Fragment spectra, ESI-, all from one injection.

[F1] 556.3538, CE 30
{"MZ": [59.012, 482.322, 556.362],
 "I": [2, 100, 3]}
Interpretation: Candidate ion formulas, none certain: C26H55NO9P- (93% of fragment height). Elutes at 214 s.

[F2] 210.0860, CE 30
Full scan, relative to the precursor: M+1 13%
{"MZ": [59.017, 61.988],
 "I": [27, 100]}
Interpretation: Best ion formula, uncertain: C9H12N3O3-. Elutes at 213 s.

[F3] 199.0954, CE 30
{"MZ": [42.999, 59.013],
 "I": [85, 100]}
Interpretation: Best ion formula, uncertain: C10H15O4-. This scan alone may not settle the call. The spectrum may be mixed. Elutes at 222 s.
Fragment ions: 59.013: C2H3O2-

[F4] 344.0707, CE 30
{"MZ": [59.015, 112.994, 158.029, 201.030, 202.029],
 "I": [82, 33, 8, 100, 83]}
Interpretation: Candidate ion formulas, none certain: C16H14N3O4S- (100% of fragment height). If right, neutral C16H15N3O4S, [M-H]-. Assuming C16H14N3O4S-: fragment formulas: 158.029 C6H8NO2S-, 59.015 C2H3O2-. Elutes at 211 s.

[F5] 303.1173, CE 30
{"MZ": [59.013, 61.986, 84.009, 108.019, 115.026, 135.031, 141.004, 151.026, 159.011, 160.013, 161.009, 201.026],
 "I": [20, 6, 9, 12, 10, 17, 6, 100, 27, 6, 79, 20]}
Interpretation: Low-mass fragments fit 84.009 C3H2NO2-, 59.013 C2H3O2-. The spectrum may be mixed. Elutes at 209 s.

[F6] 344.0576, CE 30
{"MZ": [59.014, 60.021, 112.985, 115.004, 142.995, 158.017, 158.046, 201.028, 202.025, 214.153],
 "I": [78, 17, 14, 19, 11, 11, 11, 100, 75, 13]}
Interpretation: Low-mass fragments fit 115.004 C4H3O4-, 59.014 C2H3O2-. Elutes at 213 s.

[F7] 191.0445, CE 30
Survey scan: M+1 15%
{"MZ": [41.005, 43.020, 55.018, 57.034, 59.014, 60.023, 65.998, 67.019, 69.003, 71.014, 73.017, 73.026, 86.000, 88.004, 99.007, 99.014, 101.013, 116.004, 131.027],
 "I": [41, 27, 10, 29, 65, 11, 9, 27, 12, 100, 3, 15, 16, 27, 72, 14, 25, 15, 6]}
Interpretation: Best ion formula, uncertain: C7H9O6-. The selected precursor is its M+2 isotope peak. Elutes at 220 s.

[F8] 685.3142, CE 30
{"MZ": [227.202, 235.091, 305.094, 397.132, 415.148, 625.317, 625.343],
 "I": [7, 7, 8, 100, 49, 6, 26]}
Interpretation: Candidate ion formulas, none certain: C37H50O10P- (100% of fragment height). Elutes at 208 s.

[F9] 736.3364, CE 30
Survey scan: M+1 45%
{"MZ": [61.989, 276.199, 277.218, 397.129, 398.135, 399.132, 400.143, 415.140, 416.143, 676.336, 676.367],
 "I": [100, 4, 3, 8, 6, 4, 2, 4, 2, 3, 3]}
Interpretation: Candidate ion formulas, none certain: C44H51NO7P- (100% of fragment height). Elutes at 206 s.

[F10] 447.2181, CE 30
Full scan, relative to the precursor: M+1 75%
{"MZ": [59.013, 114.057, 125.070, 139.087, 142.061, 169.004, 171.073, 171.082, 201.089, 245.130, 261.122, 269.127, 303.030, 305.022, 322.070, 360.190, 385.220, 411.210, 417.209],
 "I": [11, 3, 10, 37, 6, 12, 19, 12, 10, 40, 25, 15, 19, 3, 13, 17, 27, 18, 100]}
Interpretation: Precursor loses CH2O to 417.209. Low-mass fragments fit 59.013 C2H3O2-. Elutes at 225 s.

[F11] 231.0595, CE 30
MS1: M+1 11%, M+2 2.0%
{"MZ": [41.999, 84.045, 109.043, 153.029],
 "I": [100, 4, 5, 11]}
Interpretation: Likely formula C8H12N2O6 ([M-H]-, ion C8H11N2O6-). This scan alone may not settle the call. Elutes at 222 s.
Fragment ions: 153.029: C6H5N2O3- | 84.045: C4H6NO- | 41.999: CNO-

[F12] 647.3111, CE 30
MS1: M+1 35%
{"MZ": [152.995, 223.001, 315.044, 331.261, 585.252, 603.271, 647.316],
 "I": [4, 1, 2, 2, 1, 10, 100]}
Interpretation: Composition C31H52O12P-; not identified further. This scan alone may not settle the call. Elutes at 223 s.

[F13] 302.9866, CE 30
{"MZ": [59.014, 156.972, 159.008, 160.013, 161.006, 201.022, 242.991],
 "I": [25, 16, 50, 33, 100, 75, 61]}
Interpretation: Low-mass fragments fit 59.014 C2H3O2-. Candidate ion formulas, none certain: C10H5F2N2O5S- (100% of fragment height); C8H7N4O5S2- (100% of fragment height). If right, neutral C10H6F2N2O5S, [M-H]-. The spectrum may be mixed. Elutes at 219 s.

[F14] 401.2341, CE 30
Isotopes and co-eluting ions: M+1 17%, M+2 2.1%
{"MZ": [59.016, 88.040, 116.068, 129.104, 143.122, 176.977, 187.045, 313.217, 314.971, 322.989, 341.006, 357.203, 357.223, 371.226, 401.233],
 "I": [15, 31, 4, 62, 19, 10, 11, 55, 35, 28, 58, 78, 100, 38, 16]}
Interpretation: Precursor loses CH2O to 371.226. Low-mass fragments fit 88.040 C3H6NO2-, 59.016 C2H3O2-. Elutes at 217 s.

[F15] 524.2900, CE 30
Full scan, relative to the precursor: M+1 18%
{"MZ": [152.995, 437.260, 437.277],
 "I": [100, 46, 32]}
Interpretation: Probably LPS 18:1, C24H46NO9P, as [M-H]-. The selected precursor is its M+2 isotope peak. Elutes at 222 s.

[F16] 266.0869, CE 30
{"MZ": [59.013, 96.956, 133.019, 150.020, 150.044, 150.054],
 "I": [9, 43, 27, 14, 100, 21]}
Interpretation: Likely formula C10H13N5O4 ([M-H]-, ion C10H12N5O4-). This scan alone may not settle the call. The spectrum may be mixed. Elutes at 221 s.
Candidates for C10H13N5O4 [M-H]-, with the chance of each: Nc1nc(=O)c2ncn(C3OC(CO)CC3O)c2[nH]1 0.09 | 2'-Deoxyguanosine, N=c1nc(O)c2ncn(C3CC(O)C(CO)O3)c2[nH]1 0.04 | none of these 0.87
Fragment ions: 150.020: C7H4NO3- | 59.013: C2H3O2-

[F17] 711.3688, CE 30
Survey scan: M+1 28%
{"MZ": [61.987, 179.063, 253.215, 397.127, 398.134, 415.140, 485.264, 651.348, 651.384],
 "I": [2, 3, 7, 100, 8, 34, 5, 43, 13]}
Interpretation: Precursor loses C2H4O2 to 651.348. Candidate ion formulas, none certain: C35H55N2O13- (100% of fragment height). Elutes at 212 s.

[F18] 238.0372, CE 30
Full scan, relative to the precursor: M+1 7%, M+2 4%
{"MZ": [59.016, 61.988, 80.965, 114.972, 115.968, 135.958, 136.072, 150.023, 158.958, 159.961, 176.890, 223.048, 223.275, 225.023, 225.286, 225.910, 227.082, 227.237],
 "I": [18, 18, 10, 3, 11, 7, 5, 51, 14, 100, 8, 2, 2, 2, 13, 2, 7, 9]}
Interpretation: Reads as inorganic or metal-containing ion. This scan alone may not settle the call. Elutes at 220 s.

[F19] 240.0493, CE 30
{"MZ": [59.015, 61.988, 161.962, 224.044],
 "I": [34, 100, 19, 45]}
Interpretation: Best ion formula, uncertain: C10H10NO6-. Elutes at 207 s.
Fragment ions: 59.015: C2H3O2-

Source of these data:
Instrument: ABI Sciex 6600 TripleTOF
This injection: run type: pooled QC; method: HILIC, negative mode; sample source: holobiont; material: Holobiont; chromatography: HILIC; ACQUITY UPLC BEH Amide (100 x 2.1mm,1.7um)
Dataset: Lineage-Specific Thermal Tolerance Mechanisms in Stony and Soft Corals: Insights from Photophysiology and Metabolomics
